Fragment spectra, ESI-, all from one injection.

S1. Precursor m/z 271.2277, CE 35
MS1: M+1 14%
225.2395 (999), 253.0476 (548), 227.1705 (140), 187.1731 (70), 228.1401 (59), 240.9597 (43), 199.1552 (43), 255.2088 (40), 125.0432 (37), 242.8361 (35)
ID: Ion formula probably C16H31O3-. Much of the strong signal is not assigned to this ion. It comes off at 97.4 min.

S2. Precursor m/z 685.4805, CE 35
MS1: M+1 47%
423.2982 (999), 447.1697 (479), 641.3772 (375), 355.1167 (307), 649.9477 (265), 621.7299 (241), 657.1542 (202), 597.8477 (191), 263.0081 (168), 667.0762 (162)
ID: Ion formula probably C38H70O8P-. A better scan would help confirm this. Much of the strong signal is not assigned to this ion. It comes off at 96.4 min.

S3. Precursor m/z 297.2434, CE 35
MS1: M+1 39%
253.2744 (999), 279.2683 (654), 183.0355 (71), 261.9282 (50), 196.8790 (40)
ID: Ion formula probably C18H33O3-. Much of the strong signal is not assigned to this ion. It comes off at 97.8 min.

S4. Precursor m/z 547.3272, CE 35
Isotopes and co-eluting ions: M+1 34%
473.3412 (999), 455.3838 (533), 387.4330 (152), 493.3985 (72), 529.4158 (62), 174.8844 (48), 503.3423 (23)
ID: Ion formula probably C31H47O8-. A better scan would help confirm this. Much of the strong signal is not assigned to this ion. It comes off at 96.8 min.

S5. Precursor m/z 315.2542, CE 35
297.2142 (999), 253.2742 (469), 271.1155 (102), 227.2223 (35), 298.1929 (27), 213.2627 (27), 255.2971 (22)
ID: Ion formula probably C18H35O4-. A better scan would help confirm this. Much of the strong signal is not assigned to this ion. It comes off at 96.3 min.

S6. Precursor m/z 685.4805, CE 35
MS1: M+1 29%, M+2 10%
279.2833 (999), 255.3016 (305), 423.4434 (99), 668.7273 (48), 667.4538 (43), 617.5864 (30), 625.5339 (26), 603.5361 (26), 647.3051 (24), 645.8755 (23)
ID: Ion formula probably C38H70O8P-. A better scan would help confirm this. Much of the strong signal is not assigned to this ion. It comes off at 95.8 min.

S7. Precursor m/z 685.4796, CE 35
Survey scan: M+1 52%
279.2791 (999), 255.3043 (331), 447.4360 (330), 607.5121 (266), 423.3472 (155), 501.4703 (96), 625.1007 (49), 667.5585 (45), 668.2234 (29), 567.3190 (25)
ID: Composition C38H70O8P-; not identified further. A better scan would help confirm this. Much of the strong signal is not assigned to this ion. It comes off at 97.0 min.

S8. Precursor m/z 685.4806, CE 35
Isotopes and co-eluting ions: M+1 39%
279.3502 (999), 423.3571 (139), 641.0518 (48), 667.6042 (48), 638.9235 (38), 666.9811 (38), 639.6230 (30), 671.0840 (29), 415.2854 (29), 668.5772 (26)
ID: Composition C38H70O8P-; not identified further. A better scan would help confirm this. Much of the strong signal is not assigned to this ion. It comes off at 97.6 min.

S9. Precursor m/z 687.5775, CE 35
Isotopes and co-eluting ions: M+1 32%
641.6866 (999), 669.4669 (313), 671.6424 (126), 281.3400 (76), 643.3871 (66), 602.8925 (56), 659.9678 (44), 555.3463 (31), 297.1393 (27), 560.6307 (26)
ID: Ion formula probably C40H79O8-. Much of the strong signal is not assigned to this ion. It comes off at 97.5 min.

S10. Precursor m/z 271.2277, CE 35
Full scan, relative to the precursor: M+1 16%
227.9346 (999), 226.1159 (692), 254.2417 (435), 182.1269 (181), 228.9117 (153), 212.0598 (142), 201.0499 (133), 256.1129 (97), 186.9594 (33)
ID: Ion formula probably C16H31O3-. Much of the strong signal is not assigned to this ion. It comes off at 97.5 min.

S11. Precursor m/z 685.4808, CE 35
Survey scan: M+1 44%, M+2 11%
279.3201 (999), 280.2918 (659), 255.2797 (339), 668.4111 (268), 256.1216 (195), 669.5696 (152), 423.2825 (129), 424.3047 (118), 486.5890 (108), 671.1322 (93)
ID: Ion formula probably C38H70O8P-. A better scan would help confirm this. Much of the strong signal is not assigned to this ion. It comes off at 96.4 min.

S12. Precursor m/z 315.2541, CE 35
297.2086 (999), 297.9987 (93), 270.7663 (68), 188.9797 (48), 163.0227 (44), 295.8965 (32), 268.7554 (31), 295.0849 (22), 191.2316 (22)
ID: Ion formula probably C18H35O4-. Much of the strong signal is not assigned to this ion. It comes off at 97.6 min.

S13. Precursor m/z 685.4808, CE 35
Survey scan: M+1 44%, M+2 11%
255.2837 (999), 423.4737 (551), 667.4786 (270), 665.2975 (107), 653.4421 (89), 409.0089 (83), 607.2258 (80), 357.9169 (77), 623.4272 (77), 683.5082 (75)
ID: Ion formula probably C38H70O8P-. A better scan would help confirm this. Much of the strong signal is not assigned to this ion. It comes off at 96.4 min.

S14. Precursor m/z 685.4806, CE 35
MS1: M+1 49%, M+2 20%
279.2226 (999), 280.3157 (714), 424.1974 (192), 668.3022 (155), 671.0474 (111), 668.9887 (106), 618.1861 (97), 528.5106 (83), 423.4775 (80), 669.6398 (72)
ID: Ion formula probably C38H70O8P-. A better scan would help confirm this. It comes off at 96.3 min.

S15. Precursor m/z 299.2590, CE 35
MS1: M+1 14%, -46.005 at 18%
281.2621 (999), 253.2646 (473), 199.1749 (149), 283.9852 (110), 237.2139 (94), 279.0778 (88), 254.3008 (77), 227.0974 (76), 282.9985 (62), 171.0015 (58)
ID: Ion formula probably C18H35O3-. Much of the strong signal is not assigned to this ion. It comes off at 97.9 min.

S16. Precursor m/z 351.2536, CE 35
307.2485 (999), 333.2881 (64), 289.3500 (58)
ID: Ion formula probably C21H35O4-. Much of the strong signal is not assigned to this ion. It comes off at 97.2 min.

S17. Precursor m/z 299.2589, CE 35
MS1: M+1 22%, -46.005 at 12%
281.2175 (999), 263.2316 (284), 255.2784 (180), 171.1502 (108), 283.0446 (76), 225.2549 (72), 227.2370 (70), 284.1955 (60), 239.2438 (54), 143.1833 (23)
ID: Ion formula probably C18H35O3-. Much of the strong signal is not assigned to this ion. It comes off at 97.3 min.

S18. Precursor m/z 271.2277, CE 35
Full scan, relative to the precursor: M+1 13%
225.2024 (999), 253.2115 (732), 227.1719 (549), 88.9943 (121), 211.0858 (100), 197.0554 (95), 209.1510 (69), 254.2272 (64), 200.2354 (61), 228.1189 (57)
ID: Composition C16H31O3-; not identified further. A better scan would help confirm this. Much of the strong signal is not assigned to this ion. It comes off at 96.2 min.

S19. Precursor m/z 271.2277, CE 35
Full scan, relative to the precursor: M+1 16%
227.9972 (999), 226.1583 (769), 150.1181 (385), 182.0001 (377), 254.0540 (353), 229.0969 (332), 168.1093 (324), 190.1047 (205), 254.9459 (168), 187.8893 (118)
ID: Ion formula probably C16H31O3-. Much of the strong signal is not assigned to this ion. It comes off at 97.4 min.

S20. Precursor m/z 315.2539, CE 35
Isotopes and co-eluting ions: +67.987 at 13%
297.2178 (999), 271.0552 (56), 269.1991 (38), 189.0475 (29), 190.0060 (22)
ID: Ion formula probably C18H35O4-. Much of the strong signal is not assigned to this ion. It comes off at 97.6 min.

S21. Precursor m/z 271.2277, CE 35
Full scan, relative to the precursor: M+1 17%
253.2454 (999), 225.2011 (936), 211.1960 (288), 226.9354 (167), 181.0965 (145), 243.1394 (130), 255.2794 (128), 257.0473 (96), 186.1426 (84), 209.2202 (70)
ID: Ion formula probably C16H31O3-. Much of the strong signal is not assigned to this ion. It comes off at 97.4 min.

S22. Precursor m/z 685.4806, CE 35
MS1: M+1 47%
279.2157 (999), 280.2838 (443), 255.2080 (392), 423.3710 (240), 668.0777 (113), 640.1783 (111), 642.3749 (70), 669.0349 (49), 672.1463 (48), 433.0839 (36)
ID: Ion formula probably C38H70O8P-. A better scan would help confirm this. It comes off at 95.8 min.

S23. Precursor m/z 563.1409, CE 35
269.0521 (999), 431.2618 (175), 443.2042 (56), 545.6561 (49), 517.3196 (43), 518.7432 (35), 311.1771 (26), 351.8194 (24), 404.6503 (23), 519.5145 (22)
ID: Ion formula probably C26H27O14-. Estimated probability 0.66. The spectrum may be mixed. It comes off at 97.9 min.
Peak assignments: 269.0521 C8H13O10-

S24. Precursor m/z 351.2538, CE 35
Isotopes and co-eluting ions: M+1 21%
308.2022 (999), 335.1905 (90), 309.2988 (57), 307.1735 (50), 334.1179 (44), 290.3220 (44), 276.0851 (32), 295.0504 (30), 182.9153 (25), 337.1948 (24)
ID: Composition C21H35O4-; not identified further. A better scan would help confirm this. It comes off at 97.5 min.

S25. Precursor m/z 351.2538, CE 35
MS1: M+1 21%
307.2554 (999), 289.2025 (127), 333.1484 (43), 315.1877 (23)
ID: Ion formula probably C21H35O4-. Much of the strong signal is not assigned to this ion. It comes off at 97.3 min.

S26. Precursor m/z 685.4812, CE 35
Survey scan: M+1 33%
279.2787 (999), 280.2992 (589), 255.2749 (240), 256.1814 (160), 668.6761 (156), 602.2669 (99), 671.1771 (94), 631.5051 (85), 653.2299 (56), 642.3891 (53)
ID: Composition C38H70O8P-; not identified further. A better scan would help confirm this. Much of the strong signal is not assigned to this ion. It comes off at 97.9 min.

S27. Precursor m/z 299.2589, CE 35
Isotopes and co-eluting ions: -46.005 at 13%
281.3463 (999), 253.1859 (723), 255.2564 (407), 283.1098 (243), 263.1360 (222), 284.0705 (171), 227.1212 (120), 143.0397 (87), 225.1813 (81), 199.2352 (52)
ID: Ion formula probably C18H35O3-. Much of the strong signal is not assigned to this ion. It comes off at 96.0 min.

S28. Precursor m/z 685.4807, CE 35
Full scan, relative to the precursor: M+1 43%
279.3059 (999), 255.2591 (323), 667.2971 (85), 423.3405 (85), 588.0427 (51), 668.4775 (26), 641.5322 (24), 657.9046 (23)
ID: [M-H]- of C38H71O8P; a weak lead is CCCCCCCC=CCCCCCCCC(=O)OCC(COP(=O)(O)OC)OC(=O)CCCCCCCC=CCCCCCCC or something close to it. Likely class: Glycerophospholipids. A better scan would help confirm this. Estimated probability 0.52. It comes off at 97.7 min.
Chance of each structure for C38H71O8P [M-H]-: CCCCCC=CCC=CCCCCCCCC(=O)OCC(COP(=O)(O)OC)OC(=O)CCCCCCCCCCCCCCC (in silico) (0.12); CCCCCCC=CCCCCCCCC(=O)OCC(COP(=O)(O)OC)OC(=O)CCCCCCCC=CCCCCCCCC (0.10); CCCCCCCC=CCCCCCCCC(=O)OCC(COP(=O)(O)OC)OC(=O)CCCCCCCC=CCCCCCCC (0.03); other (0.75)
Peak assignments: 279.3059 C20H39-

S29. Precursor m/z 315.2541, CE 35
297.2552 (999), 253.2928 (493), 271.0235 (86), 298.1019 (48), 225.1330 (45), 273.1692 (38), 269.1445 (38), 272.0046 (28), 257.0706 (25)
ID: Ion formula probably C18H35O4-. Much of the strong signal is not assigned to this ion. It comes off at 96.6 min.

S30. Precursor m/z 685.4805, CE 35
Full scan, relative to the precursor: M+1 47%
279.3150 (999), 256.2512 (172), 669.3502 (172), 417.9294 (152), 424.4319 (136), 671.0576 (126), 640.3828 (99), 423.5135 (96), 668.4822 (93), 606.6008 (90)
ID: Ion formula probably C38H70O8P-. A better scan would help confirm this. Much of the strong signal is not assigned to this ion. It comes off at 96.4 min.

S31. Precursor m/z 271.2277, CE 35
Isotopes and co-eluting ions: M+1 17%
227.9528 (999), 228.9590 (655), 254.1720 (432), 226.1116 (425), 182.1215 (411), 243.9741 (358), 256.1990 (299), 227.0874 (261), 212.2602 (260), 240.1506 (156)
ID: Ion formula probably C16H31O3-. Much of the strong signal is not assigned to this ion. It comes off at 97.5 min.

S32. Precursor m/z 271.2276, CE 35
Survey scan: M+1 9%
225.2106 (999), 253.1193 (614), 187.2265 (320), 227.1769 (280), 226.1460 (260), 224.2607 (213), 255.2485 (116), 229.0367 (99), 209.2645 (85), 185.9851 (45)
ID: Ion formula probably C16H31O3-. A better scan would help confirm this. Much of the strong signal is not assigned to this ion. It comes off at 96.8 min.

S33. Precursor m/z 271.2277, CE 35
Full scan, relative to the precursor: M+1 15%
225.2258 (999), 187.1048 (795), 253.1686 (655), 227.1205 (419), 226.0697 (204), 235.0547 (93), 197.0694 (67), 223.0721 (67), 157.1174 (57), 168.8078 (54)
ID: Ion formula probably C16H31O3-. Much of the strong signal is not assigned to this ion. It comes off at 96.9 min.

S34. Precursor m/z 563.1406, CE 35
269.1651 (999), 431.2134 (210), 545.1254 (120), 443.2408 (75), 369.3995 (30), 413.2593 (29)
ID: Ion formula probably C26H27O14-. A better scan would help confirm this. Much of the strong signal is not assigned to this ion. The spectrum may be mixed. It comes off at 97.5 min.

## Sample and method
Listed for the study as a whole: Petroselinum crispum, blank sample
Acquired on: LTQ-FT (Thermo Fisher Scientific)
Run details: treatment: cultivation shelf grown; tissue: root; organism: Petroselinum crispum
Title: LC-MS analysis of parsley
